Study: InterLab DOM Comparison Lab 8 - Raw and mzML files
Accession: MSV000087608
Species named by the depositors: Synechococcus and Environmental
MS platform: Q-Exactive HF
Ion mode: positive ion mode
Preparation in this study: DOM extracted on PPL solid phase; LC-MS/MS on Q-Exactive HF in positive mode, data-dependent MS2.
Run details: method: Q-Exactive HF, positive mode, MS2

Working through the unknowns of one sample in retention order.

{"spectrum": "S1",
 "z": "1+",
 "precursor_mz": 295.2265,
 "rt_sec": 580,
 "ions": {"67.055": [7, "C5H7+"], "69.071": [9, "C5H9+"], "71.086": [5, "C5H11+"], "81.070": [10, "C6H9+"], "83.086": [9, "C6H11+"], "93.070": [8, "C7H9+"], "95.086": [16, "C7H11+"], "97.102": [8, "C7H13+"], "105.070": [5, "C8H9+"], "107.086": [14, "C8H11+"], "109.102": [21, "C8H13+"], "111.081": [5, "C7H11O+"], "119.086": [9, "C9H11+"], "121.101": [12, "C9H13+"], "123.117": [9, "C9H15+"], "125.096": [8, "C8H13O+"], "133.101": [9, "C10H13+"], "135.117": [11, "C10H15+"], "137.096": [8, "C9H13O+"], "147.117": [10, "C11H15+"], "149.133": [22, "C11H17+"], "151.112": [7, "C10H15O+"], "155.106": [5, "C9H15O2+"], "161.133": [6, "C12H17+"], "165.127": [8, "C11H17O+"], "175.148": [5, "C13H19+"], "189.164": [13, "C14H21+"], "207.138": [10, "C13H19O2+"], "215.967": 10, "215.980": 12, "235.169": [34, "C15H23O2+"], "259.206": [7, "C18H27O+"], "263.164": 100, "277.180": 8, "277.216": [41, "C18H29O2+"], "295.226": [46, "precursor"]}}
Interpretation: Composition C18H31O3+; not identified further. Confidence 1.00.

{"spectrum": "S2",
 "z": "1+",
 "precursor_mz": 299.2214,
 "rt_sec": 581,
 "ions": {"57.034": [4, "C3H5O+"], "57.071": [5, "C4H9+"], "69.071": [6, "C5H9+"], "71.050": [5, "C4H7O+"], "81.070": [11, "C6H9+"], "83.086": [7, "C6H11+"], "85.065": [4, "C5H9O+"], "93.070": [8, "C7H9+"], "95.050": [14, "C6H7O+"], "95.086": [11, "C7H11+"], "97.065": [5, "C6H9O+"], "97.102": [4, "C7H13+"], "105.070": [4, "C8H9+"], "107.086": [10, "C8H11+"], "109.101": [9, "C8H13+"], "111.081": [4, "C7H11O+"], "119.086": [6, "C9H11+"], "121.101": [9, "C9H13+"], "131.086": 4, "133.101": [10, "C10H13+"], "135.117": [7, "C10H15+"], "147.117": [7, "C11H15+"], "149.133": [5, "C11H17+"], "173.132": 4, "203.180": [10, "C15H23+"], "207.174": [8, "C14H23O+"], "213.164": [5, "C16H21+"], "220.938": 5, "221.190": [5, "C15H25O+"], "231.174": [9, "C16H23O+"], "239.200": [16, "C15H27O2+"], "249.185": [83, "C16H25O2+"], "263.200": [4, "C17H27O2+"], "267.195": [100, "C16H27O3+"], "281.211": [15, "C17H29O3+"], "299.220": [10, "precursor"]}}
Interpretation: C17H31O4+; most likely C17H30O4 as [M+H]+. No structure assigned. Confidence 0.97.

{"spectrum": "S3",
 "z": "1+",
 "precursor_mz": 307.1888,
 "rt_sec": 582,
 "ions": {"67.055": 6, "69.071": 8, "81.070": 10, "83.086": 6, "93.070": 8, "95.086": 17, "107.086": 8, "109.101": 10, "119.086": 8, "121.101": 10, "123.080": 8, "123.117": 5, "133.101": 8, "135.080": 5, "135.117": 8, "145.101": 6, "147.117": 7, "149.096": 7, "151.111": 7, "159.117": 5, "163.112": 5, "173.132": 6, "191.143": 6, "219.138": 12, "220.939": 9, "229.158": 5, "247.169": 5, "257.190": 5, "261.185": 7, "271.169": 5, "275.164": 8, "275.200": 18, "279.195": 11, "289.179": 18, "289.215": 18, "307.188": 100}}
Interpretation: Precursor loses H2O to 289.179, CO to 279.195, CH4O to 275.164, C2H4O2 to 247.169. Fragments with one fitting formula: 163.112 C11H15O+, 159.117 C12H15+, 149.096 C10H13O+, 147.117 C11H15+, 145.101 C11H13+, 135.117 C10H15+, 135.080 C9H11O+, 133.101 C10H13+, 123.117 C9H15+, 123.080 C8H11O+, 121.101 C9H13+, 119.086 C9H11+, 109.101 C8H13+, 107.086 C8H11+, 95.086 C7H11+, 93.070 C7H9+, 83.086 C6H11+, 81.070 C6H9+, 69.071 C5H9+, 67.055 C5H7+. No formula scored well. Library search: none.

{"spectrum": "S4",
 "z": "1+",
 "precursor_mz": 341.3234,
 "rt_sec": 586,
 "ions": {"55.055": [22, "C4H7+"], "57.071": [74, "C4H9+"], "63.027": [12, "C2H7S+"], "67.055": 3, "69.071": [95, "C5H9+"], "71.086": [63, "C5H11+"], "81.070": [12, "C6H9+"], "83.086": [100, "C6H11+"], "85.102": [44, "C6H13+"], "95.049": 3, "95.086": [8, "C7H11+"], "97.102": [96, "C7H13+"], "99.117": [5, "C7H15+"], "107.086": 5, "109.065": 3, "109.102": [6, "C8H13+"], "111.117": [97, "C8H15+"], "113.133": 2, "119.086": 3, "121.101": 4, "123.117": [4, "C9H15+"], "125.096": 2, "125.133": [36, "C9H17+"], "133.101": 3, "135.117": 3, "137.132": 3, "139.148": [11, "C10H19+"], "161.133": 2, "216.053": 26, "216.066": 3, "263.201": 3, "273.185": 3, "291.195": 4, "323.201": 2}}
Interpretation: Best ion formula, uncertain: C22H45S+. Confidence 0.63.
Candidates, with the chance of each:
  1-ethylsulfanyl-3,7,11,15-tetramethylhexadec-2-ene, CCSCC=C(C)CCCC(C)CCCC(C)CCCC(C)C as [M+H]+, p=21%
  CC(=CC[S+](C)C)CCCC(C)CCCC(C)CCCC(C)C as [M]+, p=7%
  other, p=72%

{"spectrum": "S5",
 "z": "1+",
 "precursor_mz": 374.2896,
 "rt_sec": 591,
 "ions": {"69.071": [60, "C5H9+"], "81.070": [74, "C6H9+"], "83.086": [52, "C6H11+"], "85.065": [64, "C5H9O+"], "93.070": [55, "C7H9+"], "95.086": [86, "C7H11+"], "97.102": [49, "C7H13+"], "109.101": [62, "C8H13+"], "109.897": 45, "111.080": [42, "C7H11O+"], "121.101": [66, "C9H13+"], "125.096": [100, "C8H13O+"], "133.101": [50, "C10H13+"], "135.117": [42, "C10H15+"], "141.091": [56, "C8H13O2+"], "147.117": [54, "C11H15+"], "149.096": [43, "C10H13O+"], "153.091": [65, "C9H13O2+"], "194.079": 44, "195.102": [45, "C11H15O3+"], "203.128": [92, "C10H19O4+"], "251.201": 45, "261.221": [43, "C18H29O+"], "279.231": 84, "289.216": [52, "C19H29O2+"], "293.174": 50, "293.211": [48, "C18H29O3+"], "293.247": 96, "307.226": 75, "325.202": 54, "325.236": 72, "333.204": 100, "339.254": [45, "C20H35O4+"], "356.192": 87, "356.226": 85, "357.206": 60}}
Interpretation: Best ion formula, uncertain: C20H40NO5+. Confidence 0.83.

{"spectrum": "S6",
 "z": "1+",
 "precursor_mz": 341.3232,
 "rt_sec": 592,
 "ions": {"55.055": [18, "C4H7+"], "57.071": [77, "C4H9+"], "63.027": [10, "C2H7S+"], "67.055": 4, "69.071": [100, "C5H9+"], "71.086": [68, "C5H11+"], "81.070": [6, "C6H9+"], "83.086": [91, "C6H11+"], "85.102": [46, "C6H13+"], "95.086": [6, "C7H11+"], "97.102": [97, "C7H13+"], "99.117": [7, "C7H15+"], "111.117": [93, "C8H15+"], "113.133": 3, "125.133": [34, "C9H17+"], "139.148": [7, "C10H19+"], "153.164": 4, "216.994": 25, "291.196": 2, "301.701": 2}}
Interpretation: Best ion formula, uncertain: C22H45S+. Confidence 0.63.
Candidates, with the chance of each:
  1-ethylsulfanyl-3,7,11,15-tetramethylhexadec-2-ene, CCSCC=C(C)CCCC(C)CCCC(C)CCCC(C)C as [M+H]+, p=21%
  CC(=CC[S+](C)C)CCCC(C)CCCC(C)CCCC(C)C as [M]+, p=7%
  other, p=72%

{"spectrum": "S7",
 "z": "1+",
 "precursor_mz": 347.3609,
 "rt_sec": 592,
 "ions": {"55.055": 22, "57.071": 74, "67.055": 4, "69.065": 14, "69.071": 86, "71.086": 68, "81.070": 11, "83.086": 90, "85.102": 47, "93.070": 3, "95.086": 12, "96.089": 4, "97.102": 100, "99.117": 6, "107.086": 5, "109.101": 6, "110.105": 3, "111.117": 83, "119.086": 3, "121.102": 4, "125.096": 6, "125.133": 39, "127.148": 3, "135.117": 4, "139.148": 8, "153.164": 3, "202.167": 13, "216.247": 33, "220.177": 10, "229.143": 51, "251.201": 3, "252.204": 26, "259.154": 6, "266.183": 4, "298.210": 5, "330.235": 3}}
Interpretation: Fragments with one fitting formula: 139.148 C10H19+, 125.133 C9H17+, 125.096 C8H13O+, 111.117 C8H15+, 109.101 C8H13+, 99.117 C7H15+, 97.102 C7H13+, 95.086 C7H11+, 85.102 C6H13+, 83.086 C6H11+, 81.070 C6H9+. No formula scored well. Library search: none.

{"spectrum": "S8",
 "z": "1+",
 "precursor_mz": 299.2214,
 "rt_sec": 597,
 "ions": {"69.071": 3, "81.070": 4, "83.086": 3, "93.070": 3, "95.086": [5, "C7H11+"], "97.102": 2, "107.086": 3, "109.101": 4, "119.086": 3, "121.101": [4, "C9H13+"], "123.117": 2, "133.101": 4, "135.117": 2, "137.096": 4, "139.075": 2, "147.117": [6, "C11H15+"], "151.112": 4, "155.106": 3, "165.127": 4, "203.179": [12, "C15H23+"], "213.164": [6, "C16H21+"], "221.190": [15, "C15H25O+"], "231.174": [10, "C16H23O+"], "239.200": 3, "249.185": [100, "C16H25O2+"], "267.195": [26, "C16H27O3+"], "281.211": [6, "C17H29O3+"], "285.206": [12, "C16H29O4+"], "299.221": [3, "precursor"]}}
Interpretation: Tentatively the lipid FA 16:2;O2 methyl ester (C17H30O4, [M+H]+). Confidence 0.55.

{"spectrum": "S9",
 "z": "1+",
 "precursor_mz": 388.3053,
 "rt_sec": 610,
 "ions": {"57.071": [15, "C4H9+"], "58.066": 15, "67.055": [19, "C5H7+"], "69.071": [14, "C5H9+"], "81.070": [35, "C6H9+"], "83.086": [18, "C6H11+"], "91.055": [63, "C7H7+"], "93.070": [16, "C7H9+"], "95.086": [46, "C7H11+"], "107.086": [24, "C8H11+"], "109.101": [30, "C8H13+"], "121.101": [13, "C9H13+"], "123.117": [16, "C9H15+"], "124.076": 15, "129.054": [20, "C6H9O3+"], "129.091": [13, "C7H13O2+"], "130.086": 55, "135.117": [18, "C10H15+"], "155.106": [13, "C9H15O2+"], "215.746": 100, "259.165": 20, "265.216": 12, "279.231": 13, "293.247": [24, "C19H33O2+"], "296.330": 44, "303.233": [13, "C20H31O2+"], "307.263": [25, "C20H35O2+"], "311.163": 17, "315.338": 13, "321.242": [18, "C20H33O3+"], "347.220": 44, "353.268": [28, "C21H37O4+"], "357.227": 19, "370.273": 13, "370.309": 14, "388.300": 15}}
Interpretation: Best ion formula, uncertain: C21H42NO5+. This scan alone may not settle the call. Confidence 0.77.

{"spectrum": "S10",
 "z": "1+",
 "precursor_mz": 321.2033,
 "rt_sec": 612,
 "ions": {"67.055": [2, "C5H7+"], "69.070": [2, "C5H9+"], "81.070": [4, "C6H9+"], "93.070": [2, "C7H9+"], "95.086": [5, "C7H11+"], "107.086": [2, "C8H11+"], "109.101": [4, "C8H13+"], "119.086": [3, "C9H11+"], "121.101": [3, "C9H13+"], "123.080": [2, "C8H11O+"], "123.117": [3, "C9H15+"], "125.096": [2, "C8H13O+"], "133.101": [2, "C10H13+"], "135.117": [3, "C10H15+"], "137.096": [2, "C9H13O+"], "145.101": [2, "C11H13+"], "147.117": [2, "C11H15+"], "149.133": [2, "C11H17+"], "159.117": [1, "C12H15+"], "161.133": [1, "C12H17+"], "165.091": [2, "C10H13O2+"], "173.132": [1, "C13H17+"], "187.148": [2, "C14H19+"], "216.051": 2, "216.063": 13, "243.174": [2, "C17H23O+"], "261.185": [2, "C17H25O2+"], "271.169": 2, "275.199": [1, "C16H28NaO2+"], "275.236": 3, "285.185": 1, "289.180": 5, "289.216": 2, "303.195": 2, "303.231": 8, "321.203": [100, "precursor"]}}
Interpretation: Composition C17H30NaO4+; not identified further. Another ion of the same compound would help confirm this. Confidence 0.97.

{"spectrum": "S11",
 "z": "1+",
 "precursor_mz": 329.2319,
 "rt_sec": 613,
 "ions": {"67.055": 3, "69.071": 3, "81.070": [7, "C6H9+"], "83.050": 3, "83.086": 3, "85.029": 2, "93.070": [5, "C7H9+"], "95.086": [9, "C7H11+"], "97.065": 2, "97.102": 3, "107.086": [4, "C8H11+"], "109.101": [6, "C8H13+"], "111.044": [18, "C6H7O2+"], "119.086": [4, "C9H11+"], "121.101": [7, "C9H13+"], "123.117": 3, "133.101": 3, "135.080": 3, "135.117": [4, "C10H15+"], "145.101": 3, "149.132": 3, "153.091": 3, "187.148": 4, "191.179": [6, "C14H23+"], "201.164": [5, "C15H21+"], "209.190": [28, "C14H25O+"], "211.148": 3, "217.030": 6, "219.174": [4, "C15H23O+"], "229.159": 3, "237.185": [16, "C15H25O2+"], "247.169": [5, "C16H23O2+"], "265.180": [35, "C16H25O3+"], "283.190": [100, "C16H27O4+"], "297.185": 3, "297.206": [5, "C17H29O4+"]}}
Interpretation: C18H33O5+; most likely C18H32O5 as [M+H]+. No structure assigned. Confidence 0.87.

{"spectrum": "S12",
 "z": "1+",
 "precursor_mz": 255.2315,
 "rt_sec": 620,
 "ions": {"55.055": [15, "C4H7+"], "57.071": [46, "C4H9+"], "67.055": [16, "C5H7+"], "69.071": [59, "C5H9+"], "71.086": [30, "C5H11+"], "81.070": [38, "C6H9+"], "83.086": [65, "C6H11+"], "85.102": [17, "C6H13+"], "93.070": [18, "C7H9+"], "95.049": [18, "C6H7O+"], "95.086": [45, "C7H11+"], "97.065": [19, "C6H9O+"], "97.102": [44, "C7H13+"], "107.086": [23, "C8H11+"], "109.101": [28, "C8H13+"], "111.081": [19, "C7H11O+"], "111.117": [20, "C8H15+"], "121.101": [40, "C9H13+"], "123.117": [18, "C9H15+"], "125.096": [20, "C8H13O+"], "135.117": [40, "C10H15+"], "139.112": [21, "C9H15O+"], "141.000": 74, "149.132": 37, "158.027": 100, "163.148": 21, "205.195": [37, "C15H25+"], "213.163": 17, "214.089": 51, "219.211": [41, "C16H27+"], "220.936": 20, "220.954": 20, "223.205": [22, "C15H27O+"], "237.163": 17, "237.221": [29, "C16H29O+"], "255.231": [30, "precursor"]}}
Interpretation: Composition C16H31O2+; not identified further. Confidence 1.00.

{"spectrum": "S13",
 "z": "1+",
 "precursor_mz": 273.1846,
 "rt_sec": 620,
 "ions": {"81.070": [8, "C6H9+"], "83.086": [5, "C6H11+"], "91.055": [4, "C7H7+"], "95.086": [7, "C7H11+"], "107.086": [5, "C8H11+"], "109.102": [4, "C8H13+"], "119.085": [6, "C9H11+"], "121.101": [6, "C9H13+"], "123.080": [4, "C8H11O+"], "131.085": [5, "C10H11+"], "133.101": [7, "C10H13+"], "135.080": [4, "C9H11O+"], "135.116": [4, "C10H15+"], "137.096": [4, "C9H13O+"], "143.085": [5, "C11H11+"], "145.101": [9, "C11H13+"], "147.080": [6, "C10H11O+"], "147.117": [4, "C11H15+"], "149.096": [4, "C10H13O+"], "157.101": [6, "C12H13+"], "159.117": [4, "C12H15+"], "161.096": [9, "C11H13O+"], "171.117": [5, "C13H15+"], "173.096": [4, "C12H13O+"], "173.132": [4, "C13H17+"], "175.111": [7, "C12H15O+"], "199.111": [4, "C14H15O+"], "213.163": [4, "C16H21+"], "215.829": 23, "215.842": 15, "217.122": [4, "C14H17O2+"], "227.179": 4, "237.164": [4, "C18H21+"], "245.190": [11, "C17H25O+"], "255.174": [20, "C18H23O+"], "273.184": [100, "precursor"]}}
Interpretation: Composition C18H25O2+; not identified further. Confidence 0.99.

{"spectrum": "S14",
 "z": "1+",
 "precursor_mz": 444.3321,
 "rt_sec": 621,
 "ions": {"67.055": [18, "C5H7+"], "74.097": [16, "C4H12N+"], "81.071": [34, "C6H9+"], "83.086": [18, "C6H11+"], "93.070": [16, "C7H9+"], "95.086": [30, "C7H11+"], "100.113": [20, "C6H14N+"], "105.070": [21, "C8H9+"], "107.086": [35, "C8H11+"], "109.101": [35, "C8H13+"], "119.086": [16, "C9H11+"], "121.102": [17, "C9H13+"], "123.081": [22, "C8H11O+"], "123.117": [15, "C9H15+"], "125.096": [16, "C8H13O+"], "133.101": [16, "C10H13+"], "135.117": [23, "C10H15+"], "143.071": [14, "C7H11O3+"], "147.117": [16, "C11H15+"], "165.091": [14, "C10H13O2+"], "199.073": 17, "225.149": [22, "C13H21O3+"], "245.176": [15, "C13H25O4+"], "299.161": 17, "317.248": [39, "C21H33O2+"], "331.263": [23, "C22H35O2+"], "349.274": [21, "C22H37O3+"], "359.258": [21, "C23H35O3+"], "363.253": [100, "C22H35O4+"], "377.269": [46, "C23H37O4+"], "391.284": [21, "C24H39O4+"], "395.280": [35, "C23H39O5+"], "399.249": 19, "409.295": [15, "C24H41O5+"], "412.212": 17, "426.268": 18}}
Interpretation: Best ion formula, uncertain: C24H46NO6+. Confidence 0.58.

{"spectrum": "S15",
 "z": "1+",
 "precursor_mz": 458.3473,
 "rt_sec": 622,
 "ions": {"57.071": [11, "C4H9+"], "67.055": [10, "C5H7+"], "69.071": [13, "C5H9+"], "81.071": [25, "C6H9+"], "83.086": [23, "C6H11+"], "85.066": [11, "C5H9O+"], "89.060": 12, "93.071": [21, "C7H9+"], "95.050": [11, "C6H7O+"], "95.086": [22, "C7H11+"], "100.112": [100, "C6H14N+"], "107.086": [15, "C8H11+"], "109.102": [19, "C8H13+"], "115.076": [9, "C6H11O2+"], "119.086": [9, "C9H11+"], "121.102": [18, "C9H13+"], "123.081": [9, "C8H11O+"], "123.117": [16, "C9H15+"], "131.086": [10, "C10H11+"], "132.066": [19, "C5H10NO3+"], "135.117": [12, "C10H15+"], "142.050": [21, "C6H8NO3+"], "147.117": [11, "C11H15+"], "161.133": [9, "C12H17+"], "163.112": [10, "C11H15O+"], "174.076": [19, "C7H12NO4+"], "251.201": [11, "C16H27O2+"], "261.187": 8, "277.216": 12, "285.715": 9, "345.280": [10, "C23H37O2+"], "363.289": 9, "373.274": [10, "C24H37O3+"], "391.285": [11, "C24H39O4+"], "404.690": 8, "423.311": [8, "C25H43O5+"]}}
Interpretation: Best ion formula, uncertain: C25H48NO6+. Confidence 0.61.

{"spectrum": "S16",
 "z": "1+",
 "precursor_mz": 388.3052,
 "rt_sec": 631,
 "ions": {"67.055": [28, "C5H7+"], "69.071": [37, "C5H9+"], "81.070": [69, "C6H9+"], "83.086": [61, "C6H11+"], "93.070": [26, "C7H9+"], "95.086": [89, "C7H11+"], "97.102": [36, "C7H13+"], "107.086": [33, "C8H11+"], "109.101": [79, "C8H13+"], "111.081": [20, "C7H11O+"], "121.101": [27, "C9H13+"], "123.117": [50, "C9H15+"], "125.096": [22, "C8H13O+"], "133.101": [20, "C10H13+"], "137.096": [23, "C9H13O+"], "137.132": [35, "C10H17+"], "145.101": [23, "C11H13+"], "147.117": [40, "C11H15+"], "153.091": [23, "C9H13O2+"], "155.106": [23, "C9H15O2+"], "169.122": [20, "C10H17O2+"], "189.112": [20, "C9H17O4+"], "203.128": [52, "C10H19O4+"], "217.144": [19, "C11H21O4+"], "271.205": 21, "279.231": [33, "C18H31O2+"], "289.215": 75, "293.247": 99, "301.705": 27, "303.231": 62, "307.227": [46, "C19H31O3+"], "321.242": [71, "C20H33O3+"], "339.252": 100, "347.220": 74, "353.269": [25, "C21H37O4+"], "371.279": [30, "C21H39O5+"]}}
Interpretation: C21H42NO5+; most likely C21H38O5 as [M+NH4]+. No structure assigned. Confidence 0.96.
